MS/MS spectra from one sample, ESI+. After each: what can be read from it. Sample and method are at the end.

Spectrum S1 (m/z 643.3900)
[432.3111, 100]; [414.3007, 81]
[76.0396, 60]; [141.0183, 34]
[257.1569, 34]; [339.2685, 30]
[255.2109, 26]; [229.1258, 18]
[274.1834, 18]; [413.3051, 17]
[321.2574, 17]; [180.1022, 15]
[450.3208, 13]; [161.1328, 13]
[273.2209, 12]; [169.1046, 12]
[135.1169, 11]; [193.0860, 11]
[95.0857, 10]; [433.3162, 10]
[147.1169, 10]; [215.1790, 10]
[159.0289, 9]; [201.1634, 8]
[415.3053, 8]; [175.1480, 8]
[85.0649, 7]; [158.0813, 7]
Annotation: Small ions: 161.1328 C12H17+, 147.1169 C11H15+, 135.1169 C10H15+, 95.0857 C7H11+, 76.0396 C2H6NO2+. Retention 235 s.

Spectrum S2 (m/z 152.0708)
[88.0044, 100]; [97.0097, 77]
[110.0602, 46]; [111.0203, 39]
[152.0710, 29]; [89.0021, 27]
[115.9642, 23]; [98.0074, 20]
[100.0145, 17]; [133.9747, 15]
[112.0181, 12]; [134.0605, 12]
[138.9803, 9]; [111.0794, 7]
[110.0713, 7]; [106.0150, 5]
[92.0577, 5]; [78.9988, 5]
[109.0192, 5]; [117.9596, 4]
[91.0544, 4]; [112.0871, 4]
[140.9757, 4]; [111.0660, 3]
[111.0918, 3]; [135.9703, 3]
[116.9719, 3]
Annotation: C8H10NO2+; most likely C8H9NO2 as [M+H]+. No structure assigned. Much of the strong signal is not assigned to this ion. Retention 410 s.

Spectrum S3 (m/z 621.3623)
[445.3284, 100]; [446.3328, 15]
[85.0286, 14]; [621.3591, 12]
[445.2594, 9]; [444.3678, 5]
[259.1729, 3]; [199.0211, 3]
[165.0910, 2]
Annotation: Best ion formula, uncertain: C32H54NaO10+. Retention 253 s.
Fragment ions: 621.3591 C32H54NaO10+ precursor; 445.3284 C26H46NaO4+; 85.0286 C4H5O2+

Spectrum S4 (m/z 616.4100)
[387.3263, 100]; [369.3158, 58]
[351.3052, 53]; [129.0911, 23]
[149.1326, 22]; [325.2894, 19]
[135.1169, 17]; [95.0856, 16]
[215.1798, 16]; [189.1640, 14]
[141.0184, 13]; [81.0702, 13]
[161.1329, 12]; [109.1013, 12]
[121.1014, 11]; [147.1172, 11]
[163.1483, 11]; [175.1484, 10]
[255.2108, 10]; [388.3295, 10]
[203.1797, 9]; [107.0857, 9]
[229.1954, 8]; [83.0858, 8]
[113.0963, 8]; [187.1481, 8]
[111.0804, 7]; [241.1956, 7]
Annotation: Small ions: 163.1483 C12H19+, 161.1329 C12H17+, 149.1326 C11H17+, 147.1172 C11H15+, 135.1169 C10H15+, 121.1014 C9H13+, 109.1013 C8H13+, 107.0857 C8H11+, 95.0856 C7H11+, 83.0858 C6H11+, 81.0702 C6H9+. Retention 252 s.

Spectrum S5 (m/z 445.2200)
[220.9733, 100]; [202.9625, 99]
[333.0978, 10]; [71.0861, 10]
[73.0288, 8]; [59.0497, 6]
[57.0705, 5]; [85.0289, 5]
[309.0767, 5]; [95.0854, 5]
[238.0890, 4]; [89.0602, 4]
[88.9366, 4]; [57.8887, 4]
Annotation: [M+Na]+ of C20H38O7S, probably Docusate, CCCCC(CC)COC(=O)CC(C(=O)OCC(CC)CCCC)S(=O)(=O)O. Class: Fatty Acyls. Retention 320 s.
Possible structures for C20H38O7S [M+Na]+ (probability): Docusate, CCCCC(CC)COC(=O)CC(C(=O)OCC(CC)CCCC)S(=O)(=O)O, p=0.89; other, p=0.11
Fragment ions: 333.0978 C12H22NaO7S+; 220.9733 C4H6NaO7S+; 202.9625 C4H4NaO6S+; 95.0854 C7H11+; 89.0602 C4H9O2+; 85.0289 C4H5O2+; 73.0288 C3H5O2+; 71.0861 C5H11+; 59.0497 C3H7O+; 57.0705 C4H9+

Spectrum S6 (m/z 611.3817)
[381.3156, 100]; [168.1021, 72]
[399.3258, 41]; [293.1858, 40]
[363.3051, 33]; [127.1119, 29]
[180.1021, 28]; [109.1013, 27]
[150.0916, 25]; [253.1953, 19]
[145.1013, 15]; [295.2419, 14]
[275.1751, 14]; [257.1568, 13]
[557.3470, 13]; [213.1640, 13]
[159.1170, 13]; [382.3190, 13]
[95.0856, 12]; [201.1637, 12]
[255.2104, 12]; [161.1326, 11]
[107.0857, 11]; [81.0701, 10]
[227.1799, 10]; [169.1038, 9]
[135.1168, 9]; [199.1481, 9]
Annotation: Best ion formula, uncertain: C33H55O10+. A better scan would help confirm this. Retention 233 s.
Fragment ions: 557.3470 C33H49O7+; 399.3258 C27H43O2+; 381.3156 C27H41O+; 295.2419 C22H31+; 255.2104 C19H27+; 253.1953 C19H25+; 227.1799 C17H23+; 213.1640 C16H21+; 201.1637 C15H21+; 199.1481 C15H19+; 161.1326 C12H17+; 159.1170 C12H15+; 145.1013 C11H13+; 135.1168 C10H15+; 127.1119 C8H15O+; 109.1013 C8H13+; 107.0857 C8H11+; 95.0856 C7H11+; 81.0701 C6H9+

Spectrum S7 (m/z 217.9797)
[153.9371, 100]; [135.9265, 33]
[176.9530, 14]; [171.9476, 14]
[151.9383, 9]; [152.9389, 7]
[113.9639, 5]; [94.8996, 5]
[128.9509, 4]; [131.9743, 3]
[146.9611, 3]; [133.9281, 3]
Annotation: Likely inorganic or metal-containing ion. Retention 465 s.

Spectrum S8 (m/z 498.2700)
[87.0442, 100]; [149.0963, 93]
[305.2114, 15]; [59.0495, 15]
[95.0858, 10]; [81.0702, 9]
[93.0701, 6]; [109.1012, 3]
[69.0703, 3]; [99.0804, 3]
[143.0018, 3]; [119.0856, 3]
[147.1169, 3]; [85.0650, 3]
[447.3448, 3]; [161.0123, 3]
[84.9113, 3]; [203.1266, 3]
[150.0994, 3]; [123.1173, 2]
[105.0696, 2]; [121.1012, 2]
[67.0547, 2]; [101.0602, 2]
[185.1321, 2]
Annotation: Best ion formula, uncertain: C25H40NO9+. Retention 293 s.
Fragment ions: 305.2114 C19H29O3+; 149.0963 C10H13O+; 95.0858 C7H11+; 93.0701 C7H9+; 87.0442 C4H7O2+; 81.0702 C6H9+; 59.0495 C3H7O+

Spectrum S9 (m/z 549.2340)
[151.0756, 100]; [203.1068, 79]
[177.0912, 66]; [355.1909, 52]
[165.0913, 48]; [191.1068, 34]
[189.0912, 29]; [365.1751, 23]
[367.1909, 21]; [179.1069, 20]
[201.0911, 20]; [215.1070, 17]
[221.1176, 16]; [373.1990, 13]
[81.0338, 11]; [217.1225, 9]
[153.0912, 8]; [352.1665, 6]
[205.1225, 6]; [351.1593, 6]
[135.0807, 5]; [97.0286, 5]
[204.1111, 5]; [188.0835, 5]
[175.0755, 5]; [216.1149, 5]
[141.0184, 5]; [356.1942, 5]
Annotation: C28H37O11+; most likely C28H36O11 as [M+H]+. No structure assigned. Retention 219 s.
Fragment ions: 367.1909 C23H27O4+; 365.1751 C23H25O4+; 355.1909 C22H27O4+; 351.1593 C22H23O4+; 221.1176 C13H17O3+; 217.1225 C14H17O2+; 215.1070 C14H15O2+; 205.1225 C13H17O2+; 203.1068 C13H15O2+; 201.0911 C13H13O2+; 191.1068 C12H15O2+; 189.0912 C12H13O2+; 179.1069 C11H15O2+; 177.0912 C11H13O2+; 175.0755 C11H11O2+; 165.0913 C10H13O2+; 153.0912 C9H13O2+; 151.0756 C9H11O2+; 141.0184 C6H5O4+; 135.0807 C9H11O+; 97.0286 C5H5O2+; 81.0338 C5H5O+

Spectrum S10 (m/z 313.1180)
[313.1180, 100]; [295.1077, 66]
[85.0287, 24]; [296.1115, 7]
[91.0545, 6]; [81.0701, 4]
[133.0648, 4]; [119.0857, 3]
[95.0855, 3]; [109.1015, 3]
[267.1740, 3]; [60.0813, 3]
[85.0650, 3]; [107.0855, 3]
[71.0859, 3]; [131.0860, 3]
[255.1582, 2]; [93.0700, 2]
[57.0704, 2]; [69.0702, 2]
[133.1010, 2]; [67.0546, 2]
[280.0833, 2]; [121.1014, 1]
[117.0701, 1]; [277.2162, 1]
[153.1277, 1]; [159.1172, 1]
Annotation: Precursor loses H2O to 295.1077. Candidate ion formulas, none certain: C17H17N2O4+ (score 0.89, explains 87%). If right, neutral C17H16N2O4, [M+H]+. Assuming C17H17N2O4+: peaks explained: 295.1077 C17H15N2O3+, 133.0648 C9H9O+, 119.0857 C9H11+, 107.0855 C8H11+, 95.0855 C7H11+, 91.0545 C7H7+, 85.0650 C5H9O+, 85.0287 C4H5O2+, 81.0701 C6H9+, 60.0813 C3H10N+. Retention 299 s.

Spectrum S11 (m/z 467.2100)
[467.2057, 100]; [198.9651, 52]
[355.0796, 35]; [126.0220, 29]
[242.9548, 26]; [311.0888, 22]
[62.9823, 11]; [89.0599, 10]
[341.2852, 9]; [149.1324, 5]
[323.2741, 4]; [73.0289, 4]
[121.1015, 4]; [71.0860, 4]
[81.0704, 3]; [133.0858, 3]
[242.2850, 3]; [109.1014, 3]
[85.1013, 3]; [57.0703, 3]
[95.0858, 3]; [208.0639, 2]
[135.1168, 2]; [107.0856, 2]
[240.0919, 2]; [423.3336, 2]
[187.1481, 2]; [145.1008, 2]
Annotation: Small ions: 149.1324 C11H17+, 121.1015 C9H13+, 109.1014 C8H13+, 95.0858 C7H11+, 89.0599 C4H9O2+, 85.1013 C6H13+, 81.0704 C6H9+, 73.0289 C3H5O2+, 71.0860 C5H11+, 57.0703 C4H9+. Possible markers: 89.0599 (polyethylene glycol unit). Retention 319 s.

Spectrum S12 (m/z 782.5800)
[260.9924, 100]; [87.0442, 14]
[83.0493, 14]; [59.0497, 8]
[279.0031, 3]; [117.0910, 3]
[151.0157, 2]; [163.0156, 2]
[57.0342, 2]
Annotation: Small ions: 87.0442 C4H7O2+, 83.0493 C5H7O+, 59.0497 C3H7O+. Retention 441 s.

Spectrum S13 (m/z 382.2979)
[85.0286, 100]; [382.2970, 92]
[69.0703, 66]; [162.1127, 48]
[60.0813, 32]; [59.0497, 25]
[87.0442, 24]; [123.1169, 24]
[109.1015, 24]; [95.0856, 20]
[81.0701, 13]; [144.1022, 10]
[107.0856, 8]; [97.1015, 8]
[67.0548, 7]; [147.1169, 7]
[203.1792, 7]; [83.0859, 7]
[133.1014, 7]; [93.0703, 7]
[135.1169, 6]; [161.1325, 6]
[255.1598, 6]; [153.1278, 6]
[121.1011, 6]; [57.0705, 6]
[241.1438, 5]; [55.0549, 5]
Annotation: Best ion formula, uncertain: C22H40NO4+. Retention 286 s.
Fragment ions: 382.2970 C22H40NO4+ precursor; 255.1598 C14H23O4+; 241.1438 C13H21O4+; 203.1792 C15H23+; 162.1127 C7H16NO3+; 161.1325 C12H17+; 153.1278 C10H17O+; 147.1169 C11H15+; 144.1022 C7H14NO2+; 135.1169 C10H15+; 133.1014 C10H13+; 123.1169 C9H15+; 121.1011 C9H13+; 109.1015 C8H13+; 107.0856 C8H11+; 97.1015 C7H13+; 95.0856 C7H11+; 93.0703 C7H9+; 87.0442 C4H7O2+; 85.0286 C4H5O2+; 83.0859 C6H11+; 81.0701 C6H9+; 69.0703 C5H9+; 67.0548 C5H7+; 60.0813 C3H10N+; 59.0497 C3H7O+; 57.0705 C4H9+; 55.0549 C4H7+

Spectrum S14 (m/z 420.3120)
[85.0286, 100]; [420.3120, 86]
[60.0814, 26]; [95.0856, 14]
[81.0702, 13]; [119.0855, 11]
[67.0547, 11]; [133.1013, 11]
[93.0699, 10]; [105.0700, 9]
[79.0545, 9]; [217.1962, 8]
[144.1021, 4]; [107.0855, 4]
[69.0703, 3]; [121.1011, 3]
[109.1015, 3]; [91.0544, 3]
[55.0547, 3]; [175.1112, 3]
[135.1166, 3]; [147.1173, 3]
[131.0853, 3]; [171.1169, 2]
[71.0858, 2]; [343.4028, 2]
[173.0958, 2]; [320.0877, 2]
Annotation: Tentatively the lipid CAR 18:4 (C25H41NO4, [M+H]+). Retention 305 s.
Fragment ions: 420.3120 C25H42NO4+ precursor; 217.1962 C16H25+; 144.1021 C7H14NO2+; 133.1013 C10H13+; 119.0855 C9H11+; 105.0700 C8H9+; 95.0856 C7H11+; 93.0699 C7H9+; 85.0286 C4H5O2+; 81.0702 C6H9+; 79.0545 C6H7+; 67.0547 C5H7+; 60.0814 C3H10N+

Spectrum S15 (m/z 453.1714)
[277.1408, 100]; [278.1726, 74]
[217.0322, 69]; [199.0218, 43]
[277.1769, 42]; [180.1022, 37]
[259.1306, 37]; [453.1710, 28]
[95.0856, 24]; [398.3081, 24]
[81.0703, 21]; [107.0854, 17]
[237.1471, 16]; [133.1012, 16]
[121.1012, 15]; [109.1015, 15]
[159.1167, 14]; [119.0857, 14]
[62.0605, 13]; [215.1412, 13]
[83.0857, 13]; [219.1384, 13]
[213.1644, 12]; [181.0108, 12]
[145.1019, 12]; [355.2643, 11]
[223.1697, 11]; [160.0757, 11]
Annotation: C20H30NaO10+; most likely C20H30O10 as [M+Na]+. No structure assigned. This ion alone may not settle the call. Retention 226 s.
Fragment ions: 453.1710 C20H30NaO10+ precursor; 277.1769 C15H26NaO3+; 277.1408 C14H22NaO4+; 259.1306 C14H20NaO3+; 237.1471 C12H22NaO3+; 223.1697 C14H23O2+; 219.1384 C14H19O2+; 217.0322 C6H10NaO7+; 215.1412 C13H20NaO+; 213.1644 C16H21+; 199.0218 C6H8NaO6+; 181.0108 C6H6NaO5+; 159.1167 C12H15+; 145.1019 C11H13+; 133.1012 C10H13+; 121.1012 C9H13+; 119.0857 C9H11+; 109.1015 C8H13+; 107.0854 C8H11+; 95.0856 C7H11+; 83.0857 C6H11+; 81.0703 C6H9+

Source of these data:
Source: Homo sapiens
Instrument: Q Exactive
Preparation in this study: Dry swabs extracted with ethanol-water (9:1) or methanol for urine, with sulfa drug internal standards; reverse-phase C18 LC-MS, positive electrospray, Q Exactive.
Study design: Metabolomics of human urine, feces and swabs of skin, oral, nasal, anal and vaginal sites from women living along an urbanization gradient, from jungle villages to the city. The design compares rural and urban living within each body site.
Material: urine
Clinical group: healthy
Extract: methanol
Method: C18 positive ESI, Q Exactive
Data set: Amerindians UrbanizationGradient
